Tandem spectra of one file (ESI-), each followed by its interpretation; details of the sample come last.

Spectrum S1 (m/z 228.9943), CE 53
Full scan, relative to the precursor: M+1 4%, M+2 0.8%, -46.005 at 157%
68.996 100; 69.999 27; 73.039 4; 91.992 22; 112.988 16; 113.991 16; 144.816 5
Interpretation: Composition C4H3F6O4-; not identified further. Likely class: Organooxygen compounds. This scan alone may not settle the call. Retention 3.5 min.
Peaks: m/z 68.996 CF3-

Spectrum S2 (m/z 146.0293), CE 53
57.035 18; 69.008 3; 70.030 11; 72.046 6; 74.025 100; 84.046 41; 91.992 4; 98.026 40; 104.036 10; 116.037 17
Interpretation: Neutral losses: CH4S to 98.026. By mass alone: 74.025 C2H4NO2-, 72.046 C3H6NO-, 70.030 C3H4NO-, 57.035 C3H5O-. Often a marker: 74.025 (glycinate); isomers are possible. The spectrum may be mixed. Retention 3.6 min.

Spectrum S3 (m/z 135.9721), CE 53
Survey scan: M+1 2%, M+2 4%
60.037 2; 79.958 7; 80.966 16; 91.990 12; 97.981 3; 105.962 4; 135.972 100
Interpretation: Reads as inorganic or metal-containing ion. This scan alone may not settle the call. Retention 3.7 min.

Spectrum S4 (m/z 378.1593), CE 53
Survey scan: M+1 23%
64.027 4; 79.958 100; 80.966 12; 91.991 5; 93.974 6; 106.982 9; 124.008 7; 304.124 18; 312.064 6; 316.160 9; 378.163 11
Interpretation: Tentative formulas, best first: C16H28NO7S- (66% of fragment height). Retention 3.7 min.

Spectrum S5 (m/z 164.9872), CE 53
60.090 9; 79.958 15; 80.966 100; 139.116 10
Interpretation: Reads as inorganic or metal-containing ion. Retention 3.7 min.

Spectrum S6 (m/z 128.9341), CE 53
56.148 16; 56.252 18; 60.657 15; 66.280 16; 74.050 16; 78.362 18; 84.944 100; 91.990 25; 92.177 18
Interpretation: Reads as inorganic or metal-containing ion. This scan alone may not settle the call. Retention 3.7 min.

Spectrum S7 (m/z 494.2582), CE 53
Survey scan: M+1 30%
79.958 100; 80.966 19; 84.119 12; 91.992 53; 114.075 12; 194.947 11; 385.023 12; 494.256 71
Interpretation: Tentative composition C26H40NO6S-. Another ion of the same compound would help confirm this. Retention 3.9 min.
Peaks: m/z 494.256 precursor; m/z 80.966 HO3S-

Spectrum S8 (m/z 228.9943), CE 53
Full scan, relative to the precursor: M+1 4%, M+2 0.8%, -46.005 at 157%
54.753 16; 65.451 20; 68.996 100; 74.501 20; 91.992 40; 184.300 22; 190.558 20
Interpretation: Composition C4H3F6O4-; not identified further. Likely class: Organooxygen compounds. This scan alone may not settle the call. Retention 3.9 min.
Peaks: m/z 68.996 CF3-

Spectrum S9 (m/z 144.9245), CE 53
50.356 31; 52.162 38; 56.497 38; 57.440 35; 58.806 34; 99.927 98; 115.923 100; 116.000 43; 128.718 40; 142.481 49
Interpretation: Reads as inorganic or metal-containing ion. This scan alone may not settle the call. Retention 4.0 min.

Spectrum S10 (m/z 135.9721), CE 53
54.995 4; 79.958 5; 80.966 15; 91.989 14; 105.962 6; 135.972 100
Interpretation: Reads as inorganic or metal-containing ion. This scan alone may not settle the call. Retention 4.1 min.

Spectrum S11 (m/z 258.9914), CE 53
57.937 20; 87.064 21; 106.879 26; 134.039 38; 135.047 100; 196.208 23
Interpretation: Composition C9H7O7S-; not identified further. This scan alone may not settle the call. Much of the strong signal is not assigned to this ion. Retention 4.1 min.

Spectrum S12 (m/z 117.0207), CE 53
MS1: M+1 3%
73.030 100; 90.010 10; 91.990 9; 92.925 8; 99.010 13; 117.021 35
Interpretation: Neutral losses: H2O to 99.010. By mass alone: 73.030 C3H5O2-. Retention 4.1 min.

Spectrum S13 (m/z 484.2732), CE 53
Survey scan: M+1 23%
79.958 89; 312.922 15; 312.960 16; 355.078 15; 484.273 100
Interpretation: Tentatively CC(CC(=O)NCCS(=O)(=O)O)C1CCC2C3C(O)CC4CC(O)CCC4(C)C3CCC12C or a related isomer (C25H43NO6S, [M-H]-). This scan alone may not settle the call. Retention 4.1 min.
Ranked candidates for C25H43NO6S [M-H]-: CC(CC(=O)NCCS(=O)(=O)O)C1CCC2C3C(O)CC4CC(O)CCC4(C)C3CCC12C, p=0.10; CC12CCC(O)CC1CCC1C2CC(O)C2(C)C(CCCC(=O)NCCS(=O)(=O)O)CCC12, p=0.04; other, p=0.86

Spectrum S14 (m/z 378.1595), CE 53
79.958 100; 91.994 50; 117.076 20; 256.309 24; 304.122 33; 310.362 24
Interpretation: Tentative formulas, best first: C16H28NO7S- (62% of fragment height). Retention 4.1 min.

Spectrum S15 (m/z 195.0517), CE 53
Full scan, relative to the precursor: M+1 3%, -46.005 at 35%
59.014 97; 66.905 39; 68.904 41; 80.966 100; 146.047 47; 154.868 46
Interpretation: Tentative composition C6H11O7-. This scan alone may not settle the call. Much of the strong signal is not assigned to this ion. Retention 4.2 min.

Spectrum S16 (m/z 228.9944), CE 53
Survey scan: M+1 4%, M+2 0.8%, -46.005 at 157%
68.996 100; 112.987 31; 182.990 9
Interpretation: Tentative composition C4H3F6O4-. Retention 4.3 min.
Peaks: m/z 182.990 C3HF6O2- (CH2O2 lost); m/z 68.996 CF3-

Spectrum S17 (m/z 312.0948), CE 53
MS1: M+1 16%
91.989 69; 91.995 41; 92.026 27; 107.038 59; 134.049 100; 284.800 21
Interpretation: [M+HCOO]- of C10H13N5O4; best candidate, uncertain: Adenosine, Nc1ncnc2c1ncn2C1OC(CO)C(O)C1O. Retention 4.3 min.
Peaks: m/z 134.049 C7H6N2O-•; m/z 107.038 C6H5NO-•
Ranked candidates for C10H13N5O4 [M+HCOO]-: Adenosine, Nc1ncnc2c1ncn2C1OC(CO)C(O)C1O, p=0.66; other, p=0.34

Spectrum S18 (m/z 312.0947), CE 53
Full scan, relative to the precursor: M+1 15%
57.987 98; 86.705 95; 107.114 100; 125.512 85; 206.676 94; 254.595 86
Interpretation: Tentative composition C11H14N5O6-. This scan alone may not settle the call. Much of the strong signal is not assigned to this ion. Retention 4.4 min.

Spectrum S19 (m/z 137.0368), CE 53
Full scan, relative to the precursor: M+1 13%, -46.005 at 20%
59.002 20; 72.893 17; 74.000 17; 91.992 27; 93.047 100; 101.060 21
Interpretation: Neutral losses: HCl to 101.060, CO2 to 93.047. Retention 4.4 min.

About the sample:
Species: Mus musculus
Instrument: Thermo Q Exactive Orbitrap
This injection: time: 4 h after injection; material: duodenum intestinal content; treatment: intracerebroventricular leptin; dose: 3 µg per mouse; treatment group: Leptin; sample source: Intestinal content
Study: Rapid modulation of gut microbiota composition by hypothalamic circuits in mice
